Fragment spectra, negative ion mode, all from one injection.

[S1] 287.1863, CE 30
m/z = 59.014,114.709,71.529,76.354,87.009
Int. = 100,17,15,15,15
assignment = C2H3O2-,-,-,-,C3H3O3-
Interpretation: Ion formula C15H27O5-; adduct and structure open. A better scan would help confirm this. The spectrum may be mixed. RT 1711 s.

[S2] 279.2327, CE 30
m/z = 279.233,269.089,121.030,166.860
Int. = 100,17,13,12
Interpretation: Ion formula C18H31O2-; adduct and structure open. A better scan would help confirm this. RT 1711 s.

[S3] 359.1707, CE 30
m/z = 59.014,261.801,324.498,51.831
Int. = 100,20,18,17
assignment = C2H3O2-,-,-,-
Interpretation: Ion formula C17H27O8-; adduct and structure open. A better scan would help confirm this. RT 1711 s.

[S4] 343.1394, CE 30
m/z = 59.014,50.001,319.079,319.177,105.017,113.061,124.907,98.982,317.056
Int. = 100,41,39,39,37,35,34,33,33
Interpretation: Ion formula probably C16H23O8-. Some main peaks are unassigned, so the spectrum may be mixed. The spectrum may be mixed. RT 1711 s.

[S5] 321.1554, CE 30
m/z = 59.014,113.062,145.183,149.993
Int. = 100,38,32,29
assignment = C2H3O2-,C6H9O2-,-,-
Interpretation: Ion formula probably C14H25O8-. RT 1711 s.

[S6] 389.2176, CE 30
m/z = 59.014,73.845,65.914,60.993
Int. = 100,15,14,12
assignment = C2H3O2-,-,-,CHO3-
Interpretation: Ion formula probably C19H33O8-. The spectrum may be mixed. RT 1711 s.

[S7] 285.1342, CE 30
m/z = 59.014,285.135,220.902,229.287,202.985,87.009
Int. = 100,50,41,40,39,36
assignment = C2H3O2-,C14H21O6- precursor,-,-,-,C3H3O3-
Interpretation: Ion formula probably C14H21O6-. The spectrum may be mixed. RT 1712 s.

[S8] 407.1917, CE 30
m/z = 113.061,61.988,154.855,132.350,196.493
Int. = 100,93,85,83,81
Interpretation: Ion formula probably C18H31O10-. A better scan would help confirm this. Some main peaks are unassigned, so the spectrum may be mixed. RT 1712 s.

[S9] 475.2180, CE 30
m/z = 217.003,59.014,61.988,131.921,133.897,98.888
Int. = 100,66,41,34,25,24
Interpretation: Ion formula probably C22H35O11-. This ion alone may not settle the call. Some main peaks are unassigned, so the spectrum may be mixed. The spectrum may be mixed. RT 1712 s.

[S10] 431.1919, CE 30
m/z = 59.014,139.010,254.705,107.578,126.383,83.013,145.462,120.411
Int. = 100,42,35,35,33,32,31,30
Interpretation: Ion formula probably C20H31O10-. Some main peaks are unassigned, so the spectrum may be mixed. The spectrum may be mixed. RT 1712 s.

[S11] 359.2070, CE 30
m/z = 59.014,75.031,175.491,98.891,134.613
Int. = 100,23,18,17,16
assignment = C2H3O2-,-,-,-,-
Interpretation: Ion formula probably C18H31O7-. The spectrum may be mixed. RT 1712 s.

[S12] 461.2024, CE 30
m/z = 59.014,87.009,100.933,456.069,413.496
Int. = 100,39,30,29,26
assignment = C2H3O2-,C3H3O3-,-,-,-
Interpretation: Ion formula probably C21H33O11-. The spectrum may be mixed. RT 1712 s.

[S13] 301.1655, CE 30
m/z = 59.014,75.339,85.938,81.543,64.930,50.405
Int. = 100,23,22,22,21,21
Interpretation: Ion formula C15H25O6-; adduct and structure open. Some main peaks are unassigned, so the spectrum may be mixed. The spectrum may be mixed. RT 1713 s.

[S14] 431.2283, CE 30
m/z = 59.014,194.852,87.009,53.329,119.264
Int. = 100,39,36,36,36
assignment = C2H3O2-,-,C3H3O3-,-,-
Interpretation: Ion formula C21H35O9-; adduct and structure open. A better scan would help confirm this. The spectrum may be mixed. RT 1713 s.

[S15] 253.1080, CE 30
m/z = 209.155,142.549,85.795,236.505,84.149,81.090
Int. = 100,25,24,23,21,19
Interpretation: Ion formula probably C13H17O5-. This ion alone may not settle the call. The spectrum may be mixed. RT 1713 s.

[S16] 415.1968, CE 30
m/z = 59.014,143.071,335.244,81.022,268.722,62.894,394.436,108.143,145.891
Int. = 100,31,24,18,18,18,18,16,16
assignment = C2H3O2-,C7H11O3-,-,-,-,-,-,-,-
Interpretation: Ion formula C20H31O9-; adduct and structure open. A better scan would help confirm this. The spectrum may be mixed. RT 1713 s.

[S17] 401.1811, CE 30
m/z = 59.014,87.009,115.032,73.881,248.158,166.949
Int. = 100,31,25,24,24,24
assignment = C2H3O2-,C3H3O3-,-,-,-,-
Interpretation: Ion formula C19H29O9-; adduct and structure open. A better scan would help confirm this. The spectrum may be mixed. RT 1713 s.

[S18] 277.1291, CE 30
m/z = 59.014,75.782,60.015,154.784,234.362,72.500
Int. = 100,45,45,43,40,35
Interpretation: Ion formula probably C12H21O7-. A better scan would help confirm this. Some main peaks are unassigned, so the spectrum may be mixed. The spectrum may be mixed. RT 1713 s.

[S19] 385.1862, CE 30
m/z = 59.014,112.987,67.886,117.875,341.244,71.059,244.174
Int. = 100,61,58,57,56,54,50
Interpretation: Ion formula C19H29O8-; adduct and structure open. A better scan would help confirm this. Some main peaks are unassigned, so the spectrum may be mixed. The spectrum may be mixed. RT 1713 s.

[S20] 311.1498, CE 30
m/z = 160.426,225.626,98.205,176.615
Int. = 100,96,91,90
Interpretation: Ion formula probably C16H23O6-. This ion alone may not settle the call. The spectrum may be mixed. RT 1713 s.

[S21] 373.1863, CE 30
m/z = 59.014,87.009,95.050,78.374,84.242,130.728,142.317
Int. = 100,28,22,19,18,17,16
assignment = C2H3O2-,C3H3O3-,C6H7O-,-,-,-,-
Interpretation: Ion formula C18H29O8-; adduct and structure open. RT 1714 s.

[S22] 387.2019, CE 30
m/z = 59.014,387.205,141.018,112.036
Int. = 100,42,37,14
assignment = C2H3O2-,C19H31O8- precursor,-,-
Interpretation: Ion formula probably C19H31O8-. The spectrum may be mixed. RT 1714 s.

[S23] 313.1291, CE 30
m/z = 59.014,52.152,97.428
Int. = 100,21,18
assignment = C2H3O2-,-,-
Interpretation: Ion formula C15H21O7-; adduct and structure open. This ion alone may not settle the call. The spectrum may be mixed. RT 1714 s.

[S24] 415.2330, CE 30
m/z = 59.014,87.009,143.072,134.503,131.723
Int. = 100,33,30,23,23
assignment = C2H3O2-,C3H3O3-,C7H11O3-,-,-
Interpretation: Ion formula C21H35O8-; adduct and structure open. The spectrum may be mixed. RT 1714 s.

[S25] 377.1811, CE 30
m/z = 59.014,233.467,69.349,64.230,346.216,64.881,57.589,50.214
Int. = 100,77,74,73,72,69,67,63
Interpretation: Ion formula C17H29O9-; adduct and structure open. A better scan would help confirm this. Some main peaks are unassigned, so the spectrum may be mixed. The spectrum may be mixed. RT 1714 s.

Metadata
Organism: Caenorhabditis elegans
MS platform: Thermo Orbitrap ID-X Tribrid
Time: day 1 adult
Genotype: osm-8(dr170) mutant
Material: whole worms (day 1 adults)
Medium: NGM plates with OP50, 51 mM NaCl
Method: negative mode lipidomics, C18
This injection: sample source: C.Elegans tissue
Dataset: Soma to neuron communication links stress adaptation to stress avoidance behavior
